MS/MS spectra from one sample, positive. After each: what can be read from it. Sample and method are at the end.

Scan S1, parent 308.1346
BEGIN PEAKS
• [84.081:46] C5H10N+
• [86.097:70] C5H12N+
• [97.028:33] C5H5O2+
• [99.044:40] C5H7O2+
• [111.044:74] C6H7O2+
• [136.076:33] C8H10NO+
• [244.118:95] C11H18NO5+ (CH2O2 + H2O lost)
• [262.129:56] C11H20NO6+ (CH2O2 lost)
• [272.113:85] C12H18NO6+ (2 H2O lost)
• [290.124:100] C12H20NO7+ (H2O lost)
END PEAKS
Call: Likely formula C12H21NO8 ([M+H]+, ion C12H22NO8+). Confidence 0.84. Elutes at 0.5 min.

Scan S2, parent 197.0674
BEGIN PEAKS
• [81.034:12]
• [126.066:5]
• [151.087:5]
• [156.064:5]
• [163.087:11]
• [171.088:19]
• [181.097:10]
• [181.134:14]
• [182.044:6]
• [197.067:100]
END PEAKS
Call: Tentative composition C7H9N4O3+. A better scan would help confirm this. Elutes at 0.5 min.

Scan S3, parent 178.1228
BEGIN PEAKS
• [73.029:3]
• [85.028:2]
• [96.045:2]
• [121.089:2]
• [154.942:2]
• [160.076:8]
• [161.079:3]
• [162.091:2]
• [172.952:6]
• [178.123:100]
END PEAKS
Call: Tentative composition C11H16NO+. Elutes at 0.5 min.

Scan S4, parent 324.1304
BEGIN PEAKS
• [69.034:46] C4H5O+
• [83.049:30] C5H7O+
• [84.081:14]
• [99.044:100] C5H7O2+
• [117.055:14] C5H9O3+
• [120.045:48]
• [127.039:29] C6H7O3+
• [145.050:94] C6H9O4+
• [192.077:31]
• [265.155:24]
END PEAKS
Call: Tentative composition C12H22NO9+. Confidence 0.58. Elutes at 0.5 min.

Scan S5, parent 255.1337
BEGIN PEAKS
• [70.065:26] C4H8N+
• [81.034:15] C5H5O+
• [84.081:17] C5H10N+
• [127.039:20] C6H7O3+
• [138.055:15] C7H8NO2+
• [237.122:17]
• [238.071:38]
• [238.119:28]
• [239.102:18] C11H15N2O4+ (CH4 lost)
• [255.134:100] C12H19N2O4+ (precursor)
END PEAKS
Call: Tentative composition C12H19N2O4+. Another ion of the same compound would help confirm this. Confidence 0.52. Elutes at 0.5 min.

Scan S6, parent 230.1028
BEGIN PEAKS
• [70.065:12] C4H8N+
• [72.081:15] C4H10N+
• [84.081:23] C5H10N+
• [86.060:20] C4H8NO+
• [86.096:15] C5H12N+
• [98.060:13] C5H8NO+
• [100.076:18] C5H10NO+
• [114.066:100]
• [126.092:28] C7H12NO+
• [214.108:18]
END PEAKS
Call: Tentative composition C10H16NO5+. Confidence 0.78. Elutes at 0.5 min.

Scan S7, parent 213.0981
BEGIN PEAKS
• [72.081:8] C4H10N+
• [87.044:8] C4H7O2+
• [116.071:14] C5H10NO2+ (C3H3N3O lost)
• [126.055:10] C6H8NO2+ (C2H5N3O lost)
• [170.080:34] C6H10N4O2+•
• [177.103:8]
• [185.104:100] C7H13N4O2+ (CO lost)
• [186.107:7]
• [195.113:13]
• [198.077:10]
END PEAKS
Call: [M+H]+ of C8H12N4O3; best candidate, uncertain: CN(C=O)c1c(N)n(C)c(=O)n(C)c1=O. Class: Diazines. Confidence 0.62. Elutes at 0.5 min.
Ranked candidates for C8H12N4O3 [M+H]+: 0.62 CN(C=O)c1c(N)n(C)c(=O)n(C)c1=O; 0.38 none of these

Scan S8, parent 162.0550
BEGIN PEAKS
• [69.034:2] C4H5O+ (C5H3NO lost)
• [81.070:3]
• [85.028:3] C4H5O2+ (C5H3N lost)
• [99.044:2]
• [116.050:4] C8H6N+ (CH2O2 lost)
• [116.966:3]
• [134.060:11] C8H8NO+ (CO lost)
• [139.982:11]
• [144.045:7] C9H6NO+ (H2O lost)
• [162.055:100] C9H8NO2+ (precursor)
END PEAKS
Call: Likely formula C9H7NO2 ([M+H]+, ion C9H8NO2+). Confidence 0.74. Elutes at 0.5 min.
